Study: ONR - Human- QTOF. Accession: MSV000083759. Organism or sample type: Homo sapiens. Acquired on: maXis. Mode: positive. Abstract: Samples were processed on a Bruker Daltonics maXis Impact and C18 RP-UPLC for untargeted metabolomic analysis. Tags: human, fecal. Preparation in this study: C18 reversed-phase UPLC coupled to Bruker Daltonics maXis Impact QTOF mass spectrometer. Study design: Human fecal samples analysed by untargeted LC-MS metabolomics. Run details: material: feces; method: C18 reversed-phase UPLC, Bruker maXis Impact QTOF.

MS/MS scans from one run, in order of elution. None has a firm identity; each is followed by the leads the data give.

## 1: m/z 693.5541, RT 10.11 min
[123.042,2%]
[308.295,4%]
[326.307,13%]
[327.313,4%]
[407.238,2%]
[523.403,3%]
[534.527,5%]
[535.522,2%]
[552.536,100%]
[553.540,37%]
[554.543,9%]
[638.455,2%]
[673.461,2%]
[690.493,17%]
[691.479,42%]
Likely the lipid PE-Cer 35:0;O3 (C37H77N2O7P, [M+H]+).
Fragment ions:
  552.536: C35H70NO3+
  534.527: C35H68NO2+
  326.307: C20H40NO2+
  308.295: C20H38NO+

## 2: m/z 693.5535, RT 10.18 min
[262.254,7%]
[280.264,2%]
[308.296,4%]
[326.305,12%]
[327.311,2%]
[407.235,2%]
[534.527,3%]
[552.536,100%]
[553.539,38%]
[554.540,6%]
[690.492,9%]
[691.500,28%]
Likely the lipid PE-Cer 35:0;O3 (C37H77N2O7P, [M+H]+).
Fragment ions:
  552.536: C35H70NO3+
  326.305: C20H40NO2+
  308.296: C20H38NO+
  262.254: C18H32N+

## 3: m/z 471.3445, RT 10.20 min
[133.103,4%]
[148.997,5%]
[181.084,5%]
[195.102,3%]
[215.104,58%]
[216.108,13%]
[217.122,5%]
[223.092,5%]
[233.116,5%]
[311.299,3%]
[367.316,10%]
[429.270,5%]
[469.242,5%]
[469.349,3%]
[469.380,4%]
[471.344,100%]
Best ion formula, uncertain: C28H48NaO4+.
Fragment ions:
  471.344: precursor
  233.116: C12H18NaO3+
  217.122: C14H17O2+
  215.104: C12H16NaO2+
  195.102: C11H15O3+
  181.084: C8H14NaO3+

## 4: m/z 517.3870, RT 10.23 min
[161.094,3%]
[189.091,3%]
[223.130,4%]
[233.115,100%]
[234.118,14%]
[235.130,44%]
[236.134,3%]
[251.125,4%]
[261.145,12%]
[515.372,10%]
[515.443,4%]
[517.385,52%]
Ion C30H54NaO5+, likely [M+Na]+ of C30H54O5; structure open.
Fragment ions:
  517.385: precursor
  251.125: C12H20NaO4+
  235.130: C12H20NaO3+
  233.115: C12H18NaO3+

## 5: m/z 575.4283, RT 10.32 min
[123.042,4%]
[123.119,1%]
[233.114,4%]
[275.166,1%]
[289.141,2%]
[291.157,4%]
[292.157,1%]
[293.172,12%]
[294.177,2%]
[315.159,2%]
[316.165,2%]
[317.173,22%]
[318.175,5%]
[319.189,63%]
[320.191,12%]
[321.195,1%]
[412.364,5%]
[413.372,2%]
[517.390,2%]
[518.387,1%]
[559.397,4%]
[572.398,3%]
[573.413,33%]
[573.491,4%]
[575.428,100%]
Best ion formula, uncertain: C33H60NaO6+. This spectrum alone may not be enough to confirm it.
Fragment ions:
  575.428: precursor
  559.397: C32H56NaO6+ loss of CH4
  319.189: C17H28NaO4+
  317.173: C17H26NaO4+
  291.157: C15H24NaO4+
  123.042: C5H8NaO2+

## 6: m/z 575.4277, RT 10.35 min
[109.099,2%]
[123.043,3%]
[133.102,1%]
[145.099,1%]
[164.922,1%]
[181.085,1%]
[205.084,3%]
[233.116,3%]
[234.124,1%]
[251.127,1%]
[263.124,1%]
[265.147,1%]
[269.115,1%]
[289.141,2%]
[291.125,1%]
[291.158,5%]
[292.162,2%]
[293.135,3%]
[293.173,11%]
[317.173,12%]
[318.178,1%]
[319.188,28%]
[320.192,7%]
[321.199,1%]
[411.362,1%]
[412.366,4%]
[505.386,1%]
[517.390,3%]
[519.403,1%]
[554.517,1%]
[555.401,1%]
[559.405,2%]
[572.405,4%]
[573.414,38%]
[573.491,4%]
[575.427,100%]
Best ion formula, uncertain: C33H60NaO6+. This scan alone may not settle the call.
Fragment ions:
  575.427: precursor
  319.188: C17H28NaO4+
  317.173: C17H26NaO4+
  293.173: C15H26NaO4+
  291.158: C15H24NaO4+
  289.141: C15H22NaO4+
  233.116: C12H18NaO3+
  205.084: C10H14NaO3+
  123.043: C5H8NaO2+

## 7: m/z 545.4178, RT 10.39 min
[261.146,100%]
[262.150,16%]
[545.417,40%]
Ion C32H58NaO5+, likely [M+Na]+ of C32H58O5; structure open.
Fragment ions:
  545.417: precursor
  261.146: C14H22NaO3+
Structure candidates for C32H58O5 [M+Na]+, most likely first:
  CCCCCCCCCCCCCCCCCC(=O)OC1CCC(C)C23OC(C)C(CC(O)C12C)C3O (in silico), p=4%
  CCCCCCCCCCCCCCCCCC(=O)OC1CCC(O)C2CC(=O)OC(C)CCCCC12 (in silico), p=3%
  CCCCCCCCCCCCCCCCCOC1OC2OC3(C)CCC4C(C)CCC(C1C)C24OO3 (in silico), p=3%
  something else, p=90%

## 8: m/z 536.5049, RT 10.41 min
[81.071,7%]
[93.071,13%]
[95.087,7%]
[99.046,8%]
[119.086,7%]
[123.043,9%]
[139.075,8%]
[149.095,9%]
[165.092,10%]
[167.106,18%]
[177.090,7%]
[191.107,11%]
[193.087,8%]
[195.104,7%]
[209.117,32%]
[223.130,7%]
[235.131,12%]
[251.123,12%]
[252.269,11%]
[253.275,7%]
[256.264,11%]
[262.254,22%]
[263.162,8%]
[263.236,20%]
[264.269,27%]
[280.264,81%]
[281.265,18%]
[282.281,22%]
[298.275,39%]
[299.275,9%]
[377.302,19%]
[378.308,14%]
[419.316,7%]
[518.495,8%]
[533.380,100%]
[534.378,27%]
Composition C34H66NO3+; not identified further.
Fragment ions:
  518.495: C34H64NO2+ loss of H2O
  298.275: C18H36NO2+
  280.264: C18H34NO+
  264.269: C18H34N+
  262.254: C18H32N+
  256.264: C16H34NO+
  252.269: C17H34N+
  209.117: C12H17O3+
  191.107: C12H15O2+
  167.106: C10H15O2+
  165.092: C10H13O2+
  139.075: C8H11O2+
  119.086: C9H11+
  93.071: C7H9+

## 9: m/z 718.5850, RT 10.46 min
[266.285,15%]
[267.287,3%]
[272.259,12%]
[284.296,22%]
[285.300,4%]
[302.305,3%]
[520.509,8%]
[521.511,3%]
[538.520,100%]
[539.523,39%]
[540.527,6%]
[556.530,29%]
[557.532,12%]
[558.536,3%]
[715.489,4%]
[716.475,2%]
Likely the lipid HexCer 34:0;O3 (C40H79NO9, [M+H]+).
Fragment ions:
  556.530: C34H70NO4+
  538.520: C34H68NO3+
  520.509: C34H66NO2+
  284.296: C18H38NO+
  272.259: C16H34NO2+
  266.285: C18H36N+

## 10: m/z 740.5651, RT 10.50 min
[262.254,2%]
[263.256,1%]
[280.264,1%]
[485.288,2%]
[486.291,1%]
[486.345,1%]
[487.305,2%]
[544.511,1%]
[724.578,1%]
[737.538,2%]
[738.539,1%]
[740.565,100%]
Composition C40H79NNaO9+; not identified further. This ion alone may not settle the call.

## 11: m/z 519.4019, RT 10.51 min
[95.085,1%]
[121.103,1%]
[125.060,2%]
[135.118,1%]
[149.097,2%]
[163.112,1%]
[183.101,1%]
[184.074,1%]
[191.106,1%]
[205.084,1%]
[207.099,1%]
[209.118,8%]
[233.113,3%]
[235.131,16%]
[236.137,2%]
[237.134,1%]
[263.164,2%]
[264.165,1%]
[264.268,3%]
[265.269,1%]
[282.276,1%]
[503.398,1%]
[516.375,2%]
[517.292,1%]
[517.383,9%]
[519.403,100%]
Fragments with one fitting formula: 163.112 C11H15O+, 149.097 C10H13O+, 125.060 C7H9O2+.

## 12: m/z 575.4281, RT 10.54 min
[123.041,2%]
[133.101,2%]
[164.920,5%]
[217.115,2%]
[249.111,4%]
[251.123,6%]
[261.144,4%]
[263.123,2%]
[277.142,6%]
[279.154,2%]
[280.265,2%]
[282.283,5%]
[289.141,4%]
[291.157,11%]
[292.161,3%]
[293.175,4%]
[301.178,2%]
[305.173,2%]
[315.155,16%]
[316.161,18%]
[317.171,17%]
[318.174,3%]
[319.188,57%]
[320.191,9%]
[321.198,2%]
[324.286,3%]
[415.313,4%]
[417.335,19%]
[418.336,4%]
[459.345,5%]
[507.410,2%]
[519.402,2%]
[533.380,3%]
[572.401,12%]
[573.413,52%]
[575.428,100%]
Best ion formula, uncertain: C33H60NaO6+.

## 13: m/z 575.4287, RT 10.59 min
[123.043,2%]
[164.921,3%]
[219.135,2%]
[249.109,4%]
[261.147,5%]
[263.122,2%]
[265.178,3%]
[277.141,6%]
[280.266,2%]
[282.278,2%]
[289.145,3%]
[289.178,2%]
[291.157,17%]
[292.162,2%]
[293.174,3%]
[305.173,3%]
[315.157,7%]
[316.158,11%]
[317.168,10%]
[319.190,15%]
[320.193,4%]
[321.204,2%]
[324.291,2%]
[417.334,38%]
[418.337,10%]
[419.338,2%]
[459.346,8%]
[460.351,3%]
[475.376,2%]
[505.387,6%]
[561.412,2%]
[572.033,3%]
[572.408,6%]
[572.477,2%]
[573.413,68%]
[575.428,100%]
Ion C33H60NaO6+, likely [M+Na]+ of C33H60O6; structure open.

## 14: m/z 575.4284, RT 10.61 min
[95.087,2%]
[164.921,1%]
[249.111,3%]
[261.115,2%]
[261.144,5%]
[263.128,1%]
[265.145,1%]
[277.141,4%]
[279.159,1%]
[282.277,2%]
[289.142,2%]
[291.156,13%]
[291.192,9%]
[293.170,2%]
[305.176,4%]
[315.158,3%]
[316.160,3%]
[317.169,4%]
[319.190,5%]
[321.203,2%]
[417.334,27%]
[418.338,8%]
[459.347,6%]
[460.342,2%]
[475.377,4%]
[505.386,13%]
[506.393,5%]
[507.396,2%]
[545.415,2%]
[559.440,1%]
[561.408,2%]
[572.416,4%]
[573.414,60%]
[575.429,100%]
Best ion formula, uncertain: C33H60NaO6+.

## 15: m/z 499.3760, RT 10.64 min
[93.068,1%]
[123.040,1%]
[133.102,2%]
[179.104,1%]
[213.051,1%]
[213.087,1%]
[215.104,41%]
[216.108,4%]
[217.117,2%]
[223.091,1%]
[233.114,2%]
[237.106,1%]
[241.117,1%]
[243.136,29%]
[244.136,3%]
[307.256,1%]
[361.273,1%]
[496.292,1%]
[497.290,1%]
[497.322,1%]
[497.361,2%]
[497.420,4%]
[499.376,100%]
Best ion formula, uncertain: C30H52NaO4+.
Fragment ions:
  499.376: precursor
  243.136: C14H20NaO2+
  215.104: C12H16NaO2+
  133.102: C10H13+
